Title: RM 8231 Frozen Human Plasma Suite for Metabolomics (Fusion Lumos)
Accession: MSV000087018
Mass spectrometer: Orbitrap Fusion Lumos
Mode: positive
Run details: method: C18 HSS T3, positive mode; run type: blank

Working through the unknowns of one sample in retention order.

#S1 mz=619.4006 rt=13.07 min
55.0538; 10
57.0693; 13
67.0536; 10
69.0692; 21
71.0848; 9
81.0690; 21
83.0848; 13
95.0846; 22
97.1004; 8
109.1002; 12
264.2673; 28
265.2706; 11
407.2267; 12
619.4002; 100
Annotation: Small ions: 109.1002 C8H13+, 97.1004 C7H13+, 95.0846 C7H11+, 83.0848 C6H11+, 81.0690 C6H9+, 71.0848 C5H11+, 69.0692 C5H9+, 67.0536 C5H7+, 57.0693 C4H9+, 55.0538 C4H7+.

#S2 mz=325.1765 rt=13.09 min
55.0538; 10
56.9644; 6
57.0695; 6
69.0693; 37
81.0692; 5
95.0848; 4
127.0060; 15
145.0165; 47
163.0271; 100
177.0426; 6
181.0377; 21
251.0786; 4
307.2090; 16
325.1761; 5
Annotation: Ion formula C16H30KO4+; adduct and structure open. Another ion of the same compound would help confirm this. Some main peaks are unassigned, so the spectrum may be mixed.

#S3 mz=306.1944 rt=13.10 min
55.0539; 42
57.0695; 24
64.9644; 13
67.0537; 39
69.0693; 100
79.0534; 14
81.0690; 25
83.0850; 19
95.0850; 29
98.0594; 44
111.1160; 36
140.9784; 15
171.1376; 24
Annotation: Small ions: 111.1160 C8H15+, 98.0594 C5H8NO+, 95.0850 C7H11+, 83.0850 C6H11+, 81.0690 C6H9+, 79.0534 C6H7+, 69.0693 C5H9+, 67.0537 C5H7+, 57.0695 C4H9+, 55.0539 C4H7+.

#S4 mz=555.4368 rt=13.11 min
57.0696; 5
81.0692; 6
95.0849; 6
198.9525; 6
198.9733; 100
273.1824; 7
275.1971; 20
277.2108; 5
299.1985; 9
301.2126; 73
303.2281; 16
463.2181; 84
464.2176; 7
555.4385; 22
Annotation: Small ions: 95.0849 C7H11+, 81.0692 C6H9+.

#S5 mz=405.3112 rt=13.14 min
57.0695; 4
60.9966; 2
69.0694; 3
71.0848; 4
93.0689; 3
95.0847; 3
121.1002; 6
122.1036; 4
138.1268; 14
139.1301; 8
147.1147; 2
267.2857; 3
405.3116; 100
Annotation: Ion formula C27H42NaO+; adduct and structure open. Another ion of the same compound would help confirm this.

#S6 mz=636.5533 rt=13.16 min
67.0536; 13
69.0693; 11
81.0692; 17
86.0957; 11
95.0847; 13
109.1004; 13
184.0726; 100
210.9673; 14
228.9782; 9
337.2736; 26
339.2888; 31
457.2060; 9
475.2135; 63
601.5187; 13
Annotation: Small ions: 109.1004 C8H13+, 95.0847 C7H11+, 86.0957 C5H12N+, 81.0692 C6H9+, 69.0693 C5H9+, 67.0536 C5H7+.

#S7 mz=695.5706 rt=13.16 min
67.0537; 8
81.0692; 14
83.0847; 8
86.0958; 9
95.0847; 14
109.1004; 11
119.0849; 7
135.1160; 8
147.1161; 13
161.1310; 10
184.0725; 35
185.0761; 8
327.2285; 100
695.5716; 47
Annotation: Small ions: 161.1310 C12H17+, 147.1161 C11H15+, 135.1160 C10H15+, 119.0849 C9H11+, 109.1004 C8H13+, 95.0847 C7H11+, 86.0958 C5H12N+, 83.0847 C6H11+, 81.0692 C6H9+, 67.0537 C5H7+.

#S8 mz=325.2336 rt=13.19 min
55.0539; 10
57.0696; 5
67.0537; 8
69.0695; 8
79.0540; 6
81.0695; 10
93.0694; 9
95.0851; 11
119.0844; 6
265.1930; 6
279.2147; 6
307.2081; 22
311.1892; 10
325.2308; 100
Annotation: Small ions: 119.0844 C9H11+, 95.0851 C7H11+, 93.0694 C7H9+, 81.0695 C6H9+, 79.0540 C6H7+, 69.0695 C5H9+, 67.0537 C5H7+, 57.0696 C4H9+, 55.0539 C4H7+.
